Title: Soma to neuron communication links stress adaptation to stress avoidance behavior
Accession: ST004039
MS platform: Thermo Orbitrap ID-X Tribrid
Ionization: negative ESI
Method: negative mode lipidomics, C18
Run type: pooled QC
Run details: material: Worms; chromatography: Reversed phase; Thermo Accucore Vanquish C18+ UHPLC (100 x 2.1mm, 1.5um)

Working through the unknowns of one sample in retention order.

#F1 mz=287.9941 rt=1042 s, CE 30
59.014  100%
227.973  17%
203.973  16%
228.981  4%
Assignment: Precursor loses C2H4O2 to 227.973. Ranked ion formulas (unconfirmed): C8H8N3O5P2- (score 0.60, explains 100%). The first would be C8H9N3O5P2 as [M-H]-. Under C8H8N3O5P2-: main product ions: 227.973 C6H4N3O3P2-, 203.973 C4H4N3O3P2-, 59.014 C2H3O2-. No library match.

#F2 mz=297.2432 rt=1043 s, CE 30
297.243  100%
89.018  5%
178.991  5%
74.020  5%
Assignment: Ion formula probably C18H33O3-.

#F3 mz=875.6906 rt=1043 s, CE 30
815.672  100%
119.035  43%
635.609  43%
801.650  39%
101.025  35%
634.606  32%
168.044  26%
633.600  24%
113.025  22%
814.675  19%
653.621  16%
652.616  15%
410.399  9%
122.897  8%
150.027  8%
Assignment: Precursor loses C2H4O2 to 815.672. No formula scored well. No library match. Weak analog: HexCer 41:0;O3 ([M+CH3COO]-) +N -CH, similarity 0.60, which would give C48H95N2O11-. The spectrum may be mixed.

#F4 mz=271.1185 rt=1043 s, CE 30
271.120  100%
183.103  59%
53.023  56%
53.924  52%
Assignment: Ion formula probably C13H19O6-. A better scan would help confirm this.

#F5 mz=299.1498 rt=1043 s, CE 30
59.014  100% C2H3O2-
299.150  65% precursor
87.009  58% C3H3O3-
155.090  38%
163.078  33%
Assignment: Ion formula probably C15H23O6-. This ion alone may not settle the call. The spectrum may be mixed.

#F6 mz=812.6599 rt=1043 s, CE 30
634.605  100% C45H78O-•
89.024  93% C3H5O3-
101.024  76% C4H5O3-
119.035  70% C4H7O4-
652.617  62% C45H80O2-•
100.933  59%
633.603  42%
158.976  41%
113.024  40% C5H5O3-
168.044  25% C8H8O4-•
651.611  23%
632.593  17%
90.028  14%
120.039  14%
102.028  13%
409.388  12%
179.056  12% C6H11O6-
338.352  11%
266.249  10% C17H32NO-
143.035  10% C6H7O4-
267.253  9%
114.028  9%
410.389  9%
650.607  8%
408.384  8% C26H50NO2-
161.046  8% C6H9O5-
337.349  7%
281.249  7% C18H33O2-
149.046  7% C5H9O5-
385.365  6%
635.610  6%
131.035  5% C5H7O4-
384.361  5%
339.354  5%
383.356  5%
91.029  5%
Assignment: Probably HexCer 41:1;O3, C47H91NO9, as [M-H]-.

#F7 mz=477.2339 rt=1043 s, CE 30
59.014  100% C2H3O2-
324.821  22%
70.049  20%
Assignment: Ion formula probably C22H37O11-. A better scan would help confirm this. The spectrum may be mixed.

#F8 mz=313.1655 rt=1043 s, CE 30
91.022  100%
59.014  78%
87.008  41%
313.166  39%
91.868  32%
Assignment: Ion formula probably C16H25O6-. A better scan would help confirm this. The spectrum may be mixed.

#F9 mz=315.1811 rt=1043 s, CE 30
59.014  100% C2H3O2-
87.008  30% C3H3O3-
84.897  16%
56.958  15%
128.976  14%
Assignment: Ion formula probably C16H27O6-. The spectrum may be mixed.

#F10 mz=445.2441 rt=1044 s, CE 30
59.014  100% C2H3O2-
445.241  46% precursor
139.076  30% C8H11O2-
63.979  26%
67.100  22%
Assignment: Ion formula probably C22H37O9-. A better scan would help confirm this. The spectrum may be mixed.

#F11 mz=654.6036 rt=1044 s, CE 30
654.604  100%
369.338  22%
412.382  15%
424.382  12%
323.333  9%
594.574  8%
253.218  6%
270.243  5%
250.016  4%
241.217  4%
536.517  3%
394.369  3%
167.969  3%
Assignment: Ion formula C40H80NO5-; adduct and structure open.

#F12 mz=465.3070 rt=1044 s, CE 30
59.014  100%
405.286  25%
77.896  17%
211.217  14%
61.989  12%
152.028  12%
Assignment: Precursor loses C2H4O2 to 405.286. No formula scored well. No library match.

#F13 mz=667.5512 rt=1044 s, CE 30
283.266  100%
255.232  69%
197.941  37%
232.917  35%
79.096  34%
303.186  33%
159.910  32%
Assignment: Ion formula probably C40H75O7-. Some main peaks are unassigned, so the spectrum may be mixed.

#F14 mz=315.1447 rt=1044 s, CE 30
59.014  100% C2H3O2-
315.143  42% precursor
87.009  28% C3H3O3-
87.045  26% C4H7O2-
255.234  21%
297.248  19%
Assignment: Ion formula C15H23O7-; adduct and structure open. A better scan would help confirm this.

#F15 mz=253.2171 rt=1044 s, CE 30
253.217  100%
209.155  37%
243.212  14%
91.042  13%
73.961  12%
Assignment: Ion formula probably C16H29O2-. Possibly formed in the source. The spectrum may be mixed.

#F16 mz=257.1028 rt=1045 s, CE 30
87.009  100% C3H3O3-
257.106  68% precursor
165.019  48%
153.091  44% C9H13O2-
113.049  43%
113.039  42% C9H5-
78.915  42%
101.043  38%
Assignment: Ion formula C12H17O6-; adduct and structure open. A better scan would help confirm this.
